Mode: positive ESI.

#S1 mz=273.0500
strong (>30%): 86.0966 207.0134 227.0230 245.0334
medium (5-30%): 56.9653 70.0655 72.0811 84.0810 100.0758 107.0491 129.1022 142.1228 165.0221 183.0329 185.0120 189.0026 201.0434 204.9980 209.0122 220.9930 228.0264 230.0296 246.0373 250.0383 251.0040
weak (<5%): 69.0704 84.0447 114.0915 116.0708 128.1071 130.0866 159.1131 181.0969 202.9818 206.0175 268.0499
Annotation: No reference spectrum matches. Formula: undetermined. Small ions: 72.0811 C4H10N+, 70.0655 C4H8N+. It comes off at 1.6 min.

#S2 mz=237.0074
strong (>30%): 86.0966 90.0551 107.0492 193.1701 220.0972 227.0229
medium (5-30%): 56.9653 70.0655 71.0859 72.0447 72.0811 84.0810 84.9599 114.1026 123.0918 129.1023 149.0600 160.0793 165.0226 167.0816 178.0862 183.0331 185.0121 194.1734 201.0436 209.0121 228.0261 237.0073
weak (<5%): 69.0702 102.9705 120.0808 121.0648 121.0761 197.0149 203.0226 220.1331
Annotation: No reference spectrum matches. Formula: undetermined. Precursor loses CO to 209.0121. It comes off at 1.6 min.

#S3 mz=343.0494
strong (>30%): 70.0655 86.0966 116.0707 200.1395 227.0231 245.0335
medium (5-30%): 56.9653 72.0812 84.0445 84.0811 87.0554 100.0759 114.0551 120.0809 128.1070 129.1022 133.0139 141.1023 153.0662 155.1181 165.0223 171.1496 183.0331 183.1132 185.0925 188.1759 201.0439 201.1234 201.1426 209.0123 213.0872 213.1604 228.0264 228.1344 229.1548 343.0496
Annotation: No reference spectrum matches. Formula: undetermined. Small ions: 120.0809 C8H10N+, 116.0707 C5H10NO2+, 114.0551 C5H8NO2+, 87.0554 C3H7N2O+, 86.0966 C5H12N+, 84.0811 C5H10N+, 84.0445 C4H6NO+, 72.0812 C4H10N+, 70.0655 C4H8N+. Commonly read as 86.0966 (leucine or isoleucine immonium), 84.0811 (lysine or pipecolate immonium), 70.0655 (proline immonium), though other structures fit. It comes off at 1.6 min.

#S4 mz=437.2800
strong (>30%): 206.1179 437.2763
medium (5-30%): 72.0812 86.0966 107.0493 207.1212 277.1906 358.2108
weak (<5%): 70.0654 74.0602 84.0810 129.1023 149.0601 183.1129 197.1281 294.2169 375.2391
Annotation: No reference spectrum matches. Formula: undetermined. Small ions: 86.0966 C5H12N+, 72.0812 C4H10N+. It comes off at 1.6 min.

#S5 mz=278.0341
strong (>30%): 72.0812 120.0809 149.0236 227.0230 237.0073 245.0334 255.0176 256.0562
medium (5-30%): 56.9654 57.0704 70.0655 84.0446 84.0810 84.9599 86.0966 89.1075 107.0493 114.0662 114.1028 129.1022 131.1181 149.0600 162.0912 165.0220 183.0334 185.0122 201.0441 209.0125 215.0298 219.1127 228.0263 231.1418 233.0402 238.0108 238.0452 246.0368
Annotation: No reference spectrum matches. Formula: undetermined. Small ions: 120.0809 C8H10N+, 84.0810 C5H10N+, 84.0446 C4H6NO+, 72.0812 C4H10N+, 70.0655 C4H8N+, 57.0704 C4H9+. Commonly read as 120.0809 (phenylalanine immonium), 84.0810 (lysine or pipecolate immonium), 70.0655 (proline immonium), though other structures fit. It comes off at 1.6 min.

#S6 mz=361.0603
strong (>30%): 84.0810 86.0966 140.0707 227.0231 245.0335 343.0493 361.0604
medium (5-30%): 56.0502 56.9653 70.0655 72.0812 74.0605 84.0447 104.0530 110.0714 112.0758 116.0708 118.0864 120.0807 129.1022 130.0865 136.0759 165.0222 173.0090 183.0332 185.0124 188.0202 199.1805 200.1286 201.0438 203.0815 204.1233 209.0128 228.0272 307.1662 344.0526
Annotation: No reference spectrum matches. Ranked ion formulas (unconfirmed): C15H13N4O5S+ (score 0.39, explains 84%). Precursor loses H2O to 343.0493. Small ions: 173.0090 C6H5O6+, 120.0807 C8H10N+, 118.0864 C5H12NO2+, 116.0708 C5H10NO2+, 86.0966 C5H12N+, 84.0810 C5H10N+, 84.0447 C4H6NO+, 74.0605 C3H8NO+, 72.0812 C4H10N+, 70.0655 C4H8N+, 56.0502 C3H6N+. Commonly read as 86.0966 (leucine or isoleucine immonium), 84.0810 (lysine or pipecolate immonium), 70.0655 (proline immonium), though other structures fit. It comes off at 1.6 min.

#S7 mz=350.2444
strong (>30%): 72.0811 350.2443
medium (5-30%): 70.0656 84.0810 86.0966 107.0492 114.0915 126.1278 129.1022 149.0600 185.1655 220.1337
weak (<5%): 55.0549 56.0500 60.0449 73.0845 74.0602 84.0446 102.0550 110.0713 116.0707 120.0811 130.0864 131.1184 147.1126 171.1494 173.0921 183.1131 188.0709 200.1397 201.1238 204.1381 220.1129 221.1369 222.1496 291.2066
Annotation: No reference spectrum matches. Ranked ion formulas (unconfirmed): C19H32N3O3+ (score 0.53, explains 94%). Top candidate: [M+H]+ of C19H31N3O3. Assuming C19H32N3O3+: main product ions: 222.1496 C13H20NO2+, 220.1337 C13H18NO2+, 204.1381 C13H18NO+, 200.1397 C9H18N3O2+, 188.0709 C11H10NO2+, 185.1655 C10H21N2O+, 173.0921 C7H13N2O3+, 149.0600 C9H9O2+, 147.1126 C6H15N2O2+, 131.1184 C6H15N2O+, 130.0864 C6H12NO2+, 129.1022 C6H13N2O+, 126.1278 C8H16N+, 120.0811 C8H10N+, 116.0707 C5H10NO2+, 114.0915 C6H12NO+, 110.0713 C5H8N3+, 107.0492 C7H7O+, 102.0550 C4H8NO2+, 86.0966 C5H12N+, 84.0810 C5H10N+, 84.0446 C4H6NO+, 74.0602 C3H8NO+, 72.0811 C4H10N+, 70.0656 C4H8N+, 60.0449 C2H6NO+, 56.0500 C3H6N+. It comes off at 1.6 min.

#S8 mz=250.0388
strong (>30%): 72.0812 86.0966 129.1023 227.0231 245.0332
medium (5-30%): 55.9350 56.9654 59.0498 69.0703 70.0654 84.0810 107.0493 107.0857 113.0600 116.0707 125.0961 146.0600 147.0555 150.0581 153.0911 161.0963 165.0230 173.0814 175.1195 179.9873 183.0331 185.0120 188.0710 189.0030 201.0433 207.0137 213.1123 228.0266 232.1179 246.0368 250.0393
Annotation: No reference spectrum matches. Formula: undetermined. Small ions: 116.0707 C5H10NO2+, 84.0810 C5H10N+, 72.0812 C4H10N+, 70.0654 C4H8N+, 69.0703 C5H9+, 59.0498 C3H7O+. Commonly read as 84.0810 (lysine or pipecolate immonium), though other structures fit. It comes off at 1.6 min.

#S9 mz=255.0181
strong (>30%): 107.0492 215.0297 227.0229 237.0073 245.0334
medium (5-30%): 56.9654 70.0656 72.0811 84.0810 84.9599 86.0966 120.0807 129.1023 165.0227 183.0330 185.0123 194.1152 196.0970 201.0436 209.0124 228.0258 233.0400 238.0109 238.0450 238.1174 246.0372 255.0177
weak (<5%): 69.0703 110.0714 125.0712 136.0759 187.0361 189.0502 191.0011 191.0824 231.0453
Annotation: Likely calcium adduct ion: CaC6H14NO5Cl+. It comes off at 1.6 min.

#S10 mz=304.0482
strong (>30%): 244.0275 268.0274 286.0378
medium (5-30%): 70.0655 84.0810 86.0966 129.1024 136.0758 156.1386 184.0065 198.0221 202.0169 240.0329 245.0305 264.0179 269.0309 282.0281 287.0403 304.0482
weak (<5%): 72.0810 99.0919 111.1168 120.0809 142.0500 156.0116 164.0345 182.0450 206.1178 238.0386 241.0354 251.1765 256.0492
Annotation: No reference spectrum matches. Ranked ion formulas (unconfirmed): C11H14NO7S+ (score 0.77, explains 76%). Top candidate: [M+H]+ of C11H13NO7S. Assuming C11H14NO7S+: main product ions: 286.0378 C11H12NO6S+, 268.0274 C11H10NO5S+, 264.0179 C8H10NO7S+, 244.0275 C9H10NO5S+, 240.0329 C10H10NO4S+, 238.0386 C7H12NO6S+, 202.0169 C7H8NO4S+, 198.0221 C8H8NO3S+, 184.0065 C7H6NO3S+, 164.0345 C8H6NO3+, 156.0116 C6H6NO2S+, 136.0758 C8H10NO+, 84.0810 C5H10N+, 72.0810 C4H10N+, 70.0655 C4H8N+. Precursor loses H2O to 286.0378, 2 H2O to 268.0274, C2H4O2 to 244.0275, CH2O2 + H2O to 240.0329. It comes off at 1.6 min.

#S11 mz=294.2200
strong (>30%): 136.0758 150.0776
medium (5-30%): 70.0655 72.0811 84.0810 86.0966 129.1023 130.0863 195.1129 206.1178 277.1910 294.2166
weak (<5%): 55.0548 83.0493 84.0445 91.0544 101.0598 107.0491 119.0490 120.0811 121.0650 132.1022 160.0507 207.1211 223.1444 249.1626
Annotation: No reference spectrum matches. Formula: undetermined. Small ions: 86.0966 C5H12N+, 84.0810 C5H10N+, 72.0811 C4H10N+, 70.0655 C4H8N+. Commonly read as 86.0966 (leucine or isoleucine immonium), 84.0810 (lysine or pipecolate immonium), though other structures fit. It comes off at 1.7 min.

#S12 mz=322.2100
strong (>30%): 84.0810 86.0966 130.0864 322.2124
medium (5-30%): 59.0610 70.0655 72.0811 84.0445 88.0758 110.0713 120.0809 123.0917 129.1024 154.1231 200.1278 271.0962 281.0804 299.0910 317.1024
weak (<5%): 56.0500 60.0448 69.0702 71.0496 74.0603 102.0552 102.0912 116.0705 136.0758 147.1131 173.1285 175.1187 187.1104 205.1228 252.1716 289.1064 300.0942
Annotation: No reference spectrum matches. Formula: undetermined. Small ions: 154.1231 C9H16NO+, 123.0917 C7H11N2+, 120.0809 C8H10N+, 116.0705 C5H10NO2+, 88.0758 C4H10NO+, 86.0966 C5H12N+, 84.0810 C5H10N+, 84.0445 C4H6NO+, 74.0603 C3H8NO+, 72.0811 C4H10N+, 71.0496 C4H7O+, 70.0655 C4H8N+, 69.0702 C5H9+, 60.0448 C2H6NO+, 59.0610 C2H7N2+, 56.0500 C3H6N+. Commonly read as 86.0966 (leucine or isoleucine immonium), 84.0810 (lysine or pipecolate immonium), 70.0655 (proline immonium), though other structures fit. It comes off at 1.7 min.

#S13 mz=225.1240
strong (>30%): 84.0446 [C4H6NO+] 86.0966 [C5H12N+] 197.1285 [C10H17N2O2+] 225.1245 [C11H17N2O3+ precursor]
medium (5-30%): 70.0655 [C4H8N+] 72.0812 [C4H10N+] 84.0810 [C5H10N+] 105.0334 [C7H5O+] 107.0492 [C7H7O+] 113.9638 120.0807 [C8H10N+] 121.0649 [C8H9O+] 129.0659 [C5H9N2O2+] 141.0654 [C6H9N2O2+] 142.0865 [C7H12NO2+] 155.9751 161.0961 161.9701 165.0546 [C9H9O3+] 177.9563 184.0966 [C9H14NO3+] 184.9697 189.0911 200.9726 203.0592 207.1506 208.0977 [C11H14NO3+]
weak (<5%): 67.0547 69.0704 [C5H9+] 93.0701 105.0699 136.0760 165.0919 165.1381 180.1021 207.1010
Annotation: Ion formula probably C11H17N2O3+. It comes off at 1.8 min.
Chance of each structure for C11H18N2O4 [M+H-H2O]+: Pyroglutamylleucine, CC(C)CC(NC(=O)C1CCC(=O)N1)C(=O)O: 10% | something else: 90%

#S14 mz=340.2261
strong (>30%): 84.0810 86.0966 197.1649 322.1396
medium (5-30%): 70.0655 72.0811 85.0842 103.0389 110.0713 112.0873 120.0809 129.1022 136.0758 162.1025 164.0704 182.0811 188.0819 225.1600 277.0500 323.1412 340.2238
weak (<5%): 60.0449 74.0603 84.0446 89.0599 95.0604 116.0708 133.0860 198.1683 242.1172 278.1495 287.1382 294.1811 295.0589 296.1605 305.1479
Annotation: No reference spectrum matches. Formula: undetermined. Small ions: 120.0809 C8H10N+, 103.0389 C4H7O3+, 86.0966 C5H12N+, 84.0810 C5H10N+, 72.0811 C4H10N+, 70.0655 C4H8N+. Commonly read as 86.0966 (leucine or isoleucine immonium), 84.0810 (lysine or pipecolate immonium), 70.0655 (proline immonium), though other structures fit. It comes off at 1.9 min.

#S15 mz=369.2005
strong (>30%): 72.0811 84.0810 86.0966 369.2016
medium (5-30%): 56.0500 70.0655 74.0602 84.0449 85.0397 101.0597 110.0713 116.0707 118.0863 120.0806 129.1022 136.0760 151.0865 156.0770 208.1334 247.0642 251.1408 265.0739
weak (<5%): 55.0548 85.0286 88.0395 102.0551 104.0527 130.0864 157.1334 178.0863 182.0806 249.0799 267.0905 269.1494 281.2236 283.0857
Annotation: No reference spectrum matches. Formula: undetermined. Small ions: 120.0806 C8H10N+, 118.0863 C5H12NO2+, 116.0707 C5H10NO2+, 102.0551 C4H8NO2+, 88.0395 C3H6NO2+, 86.0966 C5H12N+, 85.0397 C3H5N2O+, 85.0286 C4H5O2+, 84.0810 C5H10N+, 84.0449 C4H6NO+, 74.0602 C3H8NO+, 72.0811 C4H10N+, 70.0655 C4H8N+, 56.0500 C3H6N+, 55.0548 C4H7+. Commonly read as 120.0806 (phenylalanine immonium), 86.0966 (leucine or isoleucine immonium), 84.0810 (lysine or pipecolate immonium), though other structures fit. It comes off at 1.9 min.

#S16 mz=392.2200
strong (>30%): 70.0655 [C4H8N+] 86.0966 [C5H12N+] 116.0707 [C5H10NO2+] 136.0758 [C8H10NO+] 149.0235 [C8H5O3+] 183.1493 [C10H19N2O+] 249.1600 [C14H21N2O2+]
medium (5-30%): 57.0704 [C4H9+] 71.0859 [C5H11+] 72.0811 [C4H10N+] 84.0446 [C4H6NO+] 84.0810 [C5H10N+] 87.0999 110.0714 [C5H8N3+] 120.0807 [C8H10N+] 129.1023 [C6H13N2O+] 132.1021 [C6H14NO2+] 150.0270 166.0863 [C9H12NO2+] 167.0340 [C8H7O4+] 167.0817 [C8H11N2O2+] 211.1447 [C11H19N2O2+] 215.1400 [C10H19N2O3+] 234.1340 [C10H20NO5+] 243.1338 [C11H19N2O4+] 250.1628 277.1529
weak (<5%): 56.0500 [C3H6N+] 60.0448 74.0605 [C3H8NO+] 102.0551 [C4H8NO2+] 128.1070 [C7H14NO+] 137.0793 181.0978 [C9H13N2O2+] 193.0968 392.2191 [C20H30N3O5+ precursor]
Annotation: [M+H]+ of C20H29N3O5; a weak lead is Ile-Tyr-Pro, CCC(C)C(N)C(=O)NC(Cc1ccc(O)cc1)C(=O)N1CCCC1C(=O)O or something close to it. It comes off at 1.9 min.
Chance of each structure for C20H29N3O5 [M+H]+: Ile-Tyr-Pro, CCC(C)C(N)C(=O)NC(Cc1ccc(O)cc1)C(=O)N1CCCC1C(=O)O: 11% | Leu-Tyr-Pro, CC(C)CC(N)C(=O)NC(Cc1ccc(O)cc1)C(=O)N1CCCC1C(=O)O: 9% | something else: 80%

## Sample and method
Sample origin: Rattus norvegicus
MS platform: Q Exactive
Material: feces
Data set: ONR RatStudy
